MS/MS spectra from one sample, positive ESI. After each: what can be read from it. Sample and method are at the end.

{"spectrumId": "F1", "collisionEnergy": 30, "precursorMz": 374.2173, "data": [[63.8846, 504], [78.0964, 474], [88.1119, 1000, "C5H14N+"], [102.1275, 749, "C6H16N+"], [113.0601, 721, "C6H9O2+"]]}
Assignment: Ion formula probably C18H32NO7+. A better scan would help confirm this. Estimated probability 0.86. The spectrum may be mixed. RT = 161 s

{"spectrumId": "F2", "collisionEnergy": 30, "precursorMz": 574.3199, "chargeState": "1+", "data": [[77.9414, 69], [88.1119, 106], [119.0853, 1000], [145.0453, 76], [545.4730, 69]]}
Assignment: Low-mass fragments fit 119.0853 C9H11+, 88.1119 C5H14N+. RT = 161 s

{"spectrumId": "F3", "collisionEnergy": 30, "precursorMz": 325.2737, "data": [[57.0697, 233, "C4H9+"], [69.0700, 244, "C5H9+"], [95.0848, 272, "C7H11+"], [121.1009, 473, "C9H13+"], [123.0804, 402, "C8H11O+"], [325.2729, 1000, "C20H37O3+ (precursor)"]]}
Assignment: Ion formula probably C20H37O3+. Estimated probability 0.80. The spectrum may be mixed. RT = 162 s

{"spectrumId": "F4", "collisionEnergy": 30, "precursorMz": 255.1230, "data": [[111.0441, 1000, "C6H7O2+"], [121.1011, 646, "C9H13+"], [123.0802, 861, "C8H11O+"], [137.0957, 829, "C9H13O+"], [167.1069, 743, "C10H15O2+ loss of C3H4O3"], [177.0901, 936, "C11H13O2+ loss of C2H6O3"], [237.1872, 935]]}
Assignment: Ion formula probably C13H19O5+. A better scan would help confirm this. Estimated probability 0.83. The spectrum may be mixed. RT = 162 s

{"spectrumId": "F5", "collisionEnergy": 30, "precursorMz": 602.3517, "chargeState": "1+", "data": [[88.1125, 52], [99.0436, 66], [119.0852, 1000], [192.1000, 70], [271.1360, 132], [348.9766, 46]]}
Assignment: Low-mass fragments fit 119.0852 C9H11+, 99.0436 C5H7O2+. RT = 162 s

{"spectrumId": "F6", "collisionEnergy": 30, "precursorMz": 288.1805, "data": [[60.0441, 258, "C2H6NO+"], [70.9657, 143], [88.0758, 605, "C4H10NO+"], [106.0862, 1000, "C4H12NO2+"], [109.1010, 171, "C8H13+"], [113.0599, 246, "C6H9O2+"], [116.9116, 172], [160.2047, 164], [227.2001, 288], [270.2800, 343]]}
Assignment: Ion formula probably C14H26NO5+. A better scan would help confirm this. Estimated probability 0.89. The spectrum may be mixed. RT = 162 s

{"spectrumId": "F7", "collisionEnergy": 30, "precursorMz": 642.3768, "data": [[184.0732, 1000, "C5H15NO4P+"], [347.3421, 43], [557.6306, 41]]}
Assignment: Ion formula probably C33H57NO9P+. A better scan would help confirm this. Estimated probability 0.71. RT = 162 s

{"spectrumId": "F8", "collisionEnergy": 30, "precursorMz": 866.5176, "chargeState": "1+", "data": [[184.0732, 1000, "C5H15NO4P+"], [683.4264, 23], [866.5190, 36, "C46H77NO12P+ (precursor)"]]}
Assignment: Ion formula probably C46H77NO12P+. Estimated probability 0.69. RT = 162 s.
Structure candidates for C46H76NO12P [M+H]+, most likely first: CCC=CCC(O)C=CC=CC=CC=CC(O)C(O)CCCC(=O)OC(COC(=O)CCCCCCCCc1oc(CCC)c(C)c1C)COP(=O)([O-])OCC[N+](C)(C)C (0.15); CCC=CCC(O)C=CC=CC=CC=CC(O)C(O)CCCC(=O)OCC(COP(=O)([O-])OCC[N+](C)(C)C)OC(=O)CCCCCCCCc1oc(CCC)c(C)c1C (0.08); not listed (0.77)

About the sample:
Organism or sample type: Caenorhabditis elegans
Instrument: Thermo Orbitrap ID-X Tribrid
Material: whole worms (day 1 adults)
Medium: NGM plates with OP50, 51 mM NaCl
Time: day 1 adult
Genotype: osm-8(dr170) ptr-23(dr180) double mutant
Method: positive mode lipidomics, C18
Sample metadata: sample source: C.Elegans tissue
Title: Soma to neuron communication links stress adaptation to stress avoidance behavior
